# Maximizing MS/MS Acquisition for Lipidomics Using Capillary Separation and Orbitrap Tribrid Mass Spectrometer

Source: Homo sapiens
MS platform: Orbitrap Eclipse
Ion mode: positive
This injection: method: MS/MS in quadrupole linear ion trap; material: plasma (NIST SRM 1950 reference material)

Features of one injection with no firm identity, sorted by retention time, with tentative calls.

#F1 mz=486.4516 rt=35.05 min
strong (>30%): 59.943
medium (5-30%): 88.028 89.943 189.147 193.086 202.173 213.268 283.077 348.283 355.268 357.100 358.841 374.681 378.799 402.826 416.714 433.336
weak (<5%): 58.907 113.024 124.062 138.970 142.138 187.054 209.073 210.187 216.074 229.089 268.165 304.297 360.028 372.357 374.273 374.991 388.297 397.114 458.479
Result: Best ion formula, uncertain: C29H60NO4+. Some main peaks are unassigned, so the spectrum may be mixed.

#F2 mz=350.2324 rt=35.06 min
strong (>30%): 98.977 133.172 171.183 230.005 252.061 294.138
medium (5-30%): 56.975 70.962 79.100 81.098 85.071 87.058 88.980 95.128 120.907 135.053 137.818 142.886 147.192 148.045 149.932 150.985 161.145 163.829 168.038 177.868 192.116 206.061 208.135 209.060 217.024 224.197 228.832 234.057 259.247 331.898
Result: Best ion formula, uncertain: C20H32NO4+. Some main peaks are unassigned, so the spectrum may be mixed.

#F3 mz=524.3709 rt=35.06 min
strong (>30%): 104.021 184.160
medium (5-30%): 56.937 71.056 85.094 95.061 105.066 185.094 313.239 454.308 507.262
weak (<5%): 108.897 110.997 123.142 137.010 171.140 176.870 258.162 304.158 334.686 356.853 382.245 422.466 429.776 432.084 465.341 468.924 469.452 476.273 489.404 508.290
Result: Best ion formula, uncertain: C26H55NO7P+. This scan alone may not settle the call. Some main peaks are unassigned, so the spectrum may be mixed.

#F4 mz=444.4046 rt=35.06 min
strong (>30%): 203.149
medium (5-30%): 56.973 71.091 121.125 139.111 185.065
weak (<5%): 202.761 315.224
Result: Best ion formula, uncertain: C26H54NO4+. Another ion of the same compound would help confirm this. Some main peaks are unassigned, so the spectrum may be mixed.

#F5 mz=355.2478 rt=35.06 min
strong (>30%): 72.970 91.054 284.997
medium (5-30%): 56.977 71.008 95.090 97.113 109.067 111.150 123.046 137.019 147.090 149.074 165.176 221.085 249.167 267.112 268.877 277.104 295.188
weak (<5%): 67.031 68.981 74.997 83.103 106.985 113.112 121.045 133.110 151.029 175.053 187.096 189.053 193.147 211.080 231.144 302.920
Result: Best ion formula, uncertain: C20H35O5+. Some main peaks are unassigned, so the spectrum may be mixed.

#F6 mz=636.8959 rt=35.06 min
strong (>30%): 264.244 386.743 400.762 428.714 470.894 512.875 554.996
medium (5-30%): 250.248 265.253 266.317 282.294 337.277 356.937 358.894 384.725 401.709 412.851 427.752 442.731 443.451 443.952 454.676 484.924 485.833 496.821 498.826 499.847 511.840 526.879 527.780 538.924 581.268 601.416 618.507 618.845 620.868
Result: Likely inorganic or metal-containing ion.

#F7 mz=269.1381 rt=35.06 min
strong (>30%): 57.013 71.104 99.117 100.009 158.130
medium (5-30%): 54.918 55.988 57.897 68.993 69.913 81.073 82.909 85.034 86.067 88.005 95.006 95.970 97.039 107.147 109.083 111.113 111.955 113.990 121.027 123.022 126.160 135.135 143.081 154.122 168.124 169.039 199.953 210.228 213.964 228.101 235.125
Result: Formula: undetermined. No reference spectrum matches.

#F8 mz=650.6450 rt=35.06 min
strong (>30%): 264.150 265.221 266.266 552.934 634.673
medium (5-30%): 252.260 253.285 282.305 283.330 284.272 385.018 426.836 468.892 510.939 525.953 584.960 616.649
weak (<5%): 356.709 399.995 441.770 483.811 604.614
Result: Best ion formula, uncertain: C42H84NO3+. This scan alone may not settle the call. Some main peaks are unassigned, so the spectrum may be mixed.

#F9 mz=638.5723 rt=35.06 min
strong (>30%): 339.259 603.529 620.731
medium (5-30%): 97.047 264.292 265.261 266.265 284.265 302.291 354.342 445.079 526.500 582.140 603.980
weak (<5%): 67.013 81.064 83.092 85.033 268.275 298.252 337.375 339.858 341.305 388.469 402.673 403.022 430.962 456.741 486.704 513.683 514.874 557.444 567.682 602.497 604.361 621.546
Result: Best ion formula, uncertain: C39H76NO5+. Some main peaks are unassigned, so the spectrum may be mixed.

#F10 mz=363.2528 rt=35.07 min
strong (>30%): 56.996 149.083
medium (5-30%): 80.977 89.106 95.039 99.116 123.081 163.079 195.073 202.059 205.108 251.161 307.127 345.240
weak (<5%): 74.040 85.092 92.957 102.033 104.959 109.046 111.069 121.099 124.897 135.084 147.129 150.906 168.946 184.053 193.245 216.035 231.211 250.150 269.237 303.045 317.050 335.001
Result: Best ion formula, uncertain: C22H35O4+.

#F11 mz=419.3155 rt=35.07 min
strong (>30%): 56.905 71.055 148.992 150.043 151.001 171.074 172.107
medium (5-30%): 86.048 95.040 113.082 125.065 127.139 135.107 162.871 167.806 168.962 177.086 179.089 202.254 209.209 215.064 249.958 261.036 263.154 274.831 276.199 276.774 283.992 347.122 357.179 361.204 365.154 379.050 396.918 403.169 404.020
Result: Formula: undetermined. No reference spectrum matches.

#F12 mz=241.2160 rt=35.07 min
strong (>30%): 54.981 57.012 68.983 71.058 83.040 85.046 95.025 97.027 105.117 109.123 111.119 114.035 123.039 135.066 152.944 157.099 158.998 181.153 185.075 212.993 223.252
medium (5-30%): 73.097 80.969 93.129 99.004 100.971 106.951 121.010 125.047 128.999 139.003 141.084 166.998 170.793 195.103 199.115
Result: Formula: undetermined. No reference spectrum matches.

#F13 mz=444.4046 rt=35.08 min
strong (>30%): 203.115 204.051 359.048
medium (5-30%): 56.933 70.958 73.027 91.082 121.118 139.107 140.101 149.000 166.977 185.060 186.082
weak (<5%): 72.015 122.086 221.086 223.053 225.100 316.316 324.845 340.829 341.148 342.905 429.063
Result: Best ion formula, uncertain: C26H54NO4+. Some main peaks are unassigned, so the spectrum may be mixed.

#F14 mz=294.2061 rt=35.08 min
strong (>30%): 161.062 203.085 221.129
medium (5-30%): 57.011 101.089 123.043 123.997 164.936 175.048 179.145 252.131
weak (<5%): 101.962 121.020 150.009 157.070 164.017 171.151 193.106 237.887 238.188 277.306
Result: Best ion formula, uncertain: C17H28NO3+. Some main peaks are unassigned, so the spectrum may be mixed.

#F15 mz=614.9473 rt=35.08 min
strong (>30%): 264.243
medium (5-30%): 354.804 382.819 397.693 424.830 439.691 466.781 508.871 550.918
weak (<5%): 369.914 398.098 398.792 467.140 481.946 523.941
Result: Likely inorganic or metal-containing ion.

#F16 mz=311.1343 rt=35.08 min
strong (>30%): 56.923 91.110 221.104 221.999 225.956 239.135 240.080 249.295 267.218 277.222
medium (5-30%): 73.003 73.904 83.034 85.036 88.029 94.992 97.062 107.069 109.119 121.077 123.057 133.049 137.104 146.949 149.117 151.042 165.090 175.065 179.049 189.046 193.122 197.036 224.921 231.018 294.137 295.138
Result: Likely siloxane background ion. This scan alone may not settle the call.
